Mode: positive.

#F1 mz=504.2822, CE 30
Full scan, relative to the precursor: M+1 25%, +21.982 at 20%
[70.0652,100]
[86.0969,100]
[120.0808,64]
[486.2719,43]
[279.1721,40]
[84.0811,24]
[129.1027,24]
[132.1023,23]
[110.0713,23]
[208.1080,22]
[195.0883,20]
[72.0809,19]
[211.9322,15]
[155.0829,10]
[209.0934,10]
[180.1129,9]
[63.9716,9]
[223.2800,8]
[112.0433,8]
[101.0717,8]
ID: Likely formula C25H37N5O6 ([M+H]+, ion C25H38N5O6+). Retention 9.5 min.
Peaks: 70.0652: C4H8N+ | 72.0809: C4H10N+ | 84.0811: C5H10N+ | 86.0969: C5H12N+ | 101.0717: C4H9N2O+ | 110.0713: C5H8N3+ | 120.0808: C8H10N+ | 129.1027: C6H13N2O+ | 132.1023: C6H14NO2+ | 180.1129: C9H14N3O+ | 195.0883: C8H11N4O2+ | 208.1080: C10H14N3O2+ | 486.2719: C25H36N5O5+ loss of H2O

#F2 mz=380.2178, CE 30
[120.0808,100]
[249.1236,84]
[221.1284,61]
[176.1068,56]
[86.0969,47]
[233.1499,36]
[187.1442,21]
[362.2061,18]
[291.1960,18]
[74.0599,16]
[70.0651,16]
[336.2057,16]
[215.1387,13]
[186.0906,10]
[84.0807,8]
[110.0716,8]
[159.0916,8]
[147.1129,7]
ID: Tentatively Phe-Leu-Thr, CC(C)CC(NC(=O)C(N)Cc1ccccc1)C(=O)NC(C(=O)O)C(C)O or a related isomer (C19H29N3O5, [M+H]+). Retention 9.6 min.
Peaks: 70.0651: C4H8N+ | 74.0599: C3H8NO+ | 84.0807: C5H10N+ | 86.0969: C5H12N+ | 110.0716: C5H8N3+ | 120.0808: C8H10N+ | 147.1129: C6H15N2O2+ | 159.0916: C10H11N2+ | 176.1068: C11H14NO+ | 186.0906: C12H12NO+ | 187.1442: C9H19N2O2+ | 215.1387: C10H19N2O3+ | 221.1284: C12H17N2O2+ | 233.1499: C10H21N2O4+ | 249.1236: C13H17N2O3+ | 291.1960: C18H27O3+ loss of CH3N3O2 | 336.2057: C18H28N2O4+•

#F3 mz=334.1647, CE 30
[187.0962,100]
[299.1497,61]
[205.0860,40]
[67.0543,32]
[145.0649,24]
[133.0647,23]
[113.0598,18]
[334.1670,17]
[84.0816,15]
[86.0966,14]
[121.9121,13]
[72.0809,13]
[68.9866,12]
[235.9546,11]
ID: By mass alone: 113.0598 C6H9O2+, 86.0966 C5H12N+, 72.0809 C4H10N+, 67.0543 C5H7+. No confident formula. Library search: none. Retention 9.6 min.

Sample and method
Mass spectrometer: Thermo Q Exactive Orbitrap
Study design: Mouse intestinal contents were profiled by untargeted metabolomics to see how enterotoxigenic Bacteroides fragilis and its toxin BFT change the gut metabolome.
Run type: pooled QC
Sample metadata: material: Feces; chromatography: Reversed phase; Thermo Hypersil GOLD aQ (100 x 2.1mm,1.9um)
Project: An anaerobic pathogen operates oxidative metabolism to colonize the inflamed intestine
